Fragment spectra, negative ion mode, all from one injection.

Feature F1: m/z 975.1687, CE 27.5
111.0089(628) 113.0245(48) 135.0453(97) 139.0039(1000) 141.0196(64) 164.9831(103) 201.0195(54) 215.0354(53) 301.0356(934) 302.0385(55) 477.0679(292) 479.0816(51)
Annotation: Best ion formula, uncertain: C42H39O27-. (p = 0.58).
Peak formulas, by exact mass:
111.0089 C5H3O3-
113.0245 C5H5O3-
135.0453 C8H7O2-
141.0196 C6H5O4-
215.0354 C12H7O4-
301.0356 C15H9O7-
477.0679 C21H17O13-

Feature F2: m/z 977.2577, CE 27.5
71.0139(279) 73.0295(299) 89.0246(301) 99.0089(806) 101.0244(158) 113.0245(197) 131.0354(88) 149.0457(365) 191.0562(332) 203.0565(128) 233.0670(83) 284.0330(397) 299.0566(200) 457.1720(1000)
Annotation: Best ion formula, uncertain: C44H49O25-. (p = 0.89).
Peak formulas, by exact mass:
71.0139 C3H3O2-
73.0295 C3H5O2-
89.0246 C3H5O3-
99.0089 C4H3O3-
101.0244 C4H5O3-
113.0245 C5H5O3-
131.0354 C5H7O4-
149.0457 C5H9O5-
191.0562 C7H11O6-
203.0565 C8H11O6-
233.0670 C9H13O7-
284.0330 C15H8O6-•
299.0566 C16H11O6-
457.1720 C21H29O11-

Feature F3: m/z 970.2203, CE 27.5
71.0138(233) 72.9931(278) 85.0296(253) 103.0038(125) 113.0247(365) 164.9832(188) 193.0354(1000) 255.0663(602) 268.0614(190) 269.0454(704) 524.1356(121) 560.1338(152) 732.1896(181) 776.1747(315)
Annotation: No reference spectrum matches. Formula: undetermined. Low-mass fragments fit 113.0247 C5H5O3-, 103.0038 C3H3O4-, 85.0296 C4H5O2-, 72.9931 C2HO3-, 71.0138 C3H3O2-. Commonly read as 113.0247 (hexuronic acid or hexose fragment), though other structures fit.

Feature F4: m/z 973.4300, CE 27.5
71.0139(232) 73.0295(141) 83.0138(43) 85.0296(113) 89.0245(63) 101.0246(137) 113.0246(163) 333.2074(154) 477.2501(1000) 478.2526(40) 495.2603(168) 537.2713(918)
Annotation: Best ion formula, uncertain: C46H69O22-. (p = 0.60).
Peak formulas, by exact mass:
71.0139 C3H3O2-
73.0295 C3H5O2-
83.0138 C4H3O2-
85.0296 C4H5O2-
89.0245 C3H5O3-
101.0246 C4H5O3-
113.0246 C5H5O3-
333.2074 C20H29O4-
477.2501 C26H37O8-
495.2603 C26H39O9-
537.2713 C28H41O10-

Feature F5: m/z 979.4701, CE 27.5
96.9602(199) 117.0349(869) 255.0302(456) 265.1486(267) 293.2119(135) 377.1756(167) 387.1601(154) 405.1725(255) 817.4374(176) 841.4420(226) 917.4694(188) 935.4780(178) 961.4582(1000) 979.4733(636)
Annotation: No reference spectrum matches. Formula: undetermined. Precursor loses H2O to 961.4582.

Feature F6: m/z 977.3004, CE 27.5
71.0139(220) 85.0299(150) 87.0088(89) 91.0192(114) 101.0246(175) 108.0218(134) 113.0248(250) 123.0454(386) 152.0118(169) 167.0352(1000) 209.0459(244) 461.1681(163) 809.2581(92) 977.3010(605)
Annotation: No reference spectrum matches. Formula: undetermined. Low-mass fragments fit 123.0454 C7H7O2-, 113.0248 C5H5O3-, 101.0246 C4H5O3-, 87.0088 C3H3O3-, 85.0299 C4H5O2-, 71.0139 C3H3O2-. Commonly read as 113.0248 (hexuronic acid or hexose fragment), though other structures fit.

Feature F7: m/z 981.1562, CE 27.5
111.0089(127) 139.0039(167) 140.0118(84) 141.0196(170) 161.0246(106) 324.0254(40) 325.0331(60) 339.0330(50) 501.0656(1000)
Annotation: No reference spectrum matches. Formula: undetermined. Low-mass fragments fit 141.0196 C6H5O4-, 111.0089 C5H3O3-.

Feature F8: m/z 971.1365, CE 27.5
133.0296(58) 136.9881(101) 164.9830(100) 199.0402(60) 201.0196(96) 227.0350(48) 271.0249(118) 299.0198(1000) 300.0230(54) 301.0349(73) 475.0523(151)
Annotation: Best ion formula, uncertain: C42H35O27-. (p = 0.75).
Peak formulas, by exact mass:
133.0296 C8H5O2-
199.0402 C12H7O3-
227.0350 C13H7O4-
301.0349 C15H9O7-
475.0523 C21H15O13-

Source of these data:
Study organism: Scutellaria barbata
Instrument: Q Exactive
Project: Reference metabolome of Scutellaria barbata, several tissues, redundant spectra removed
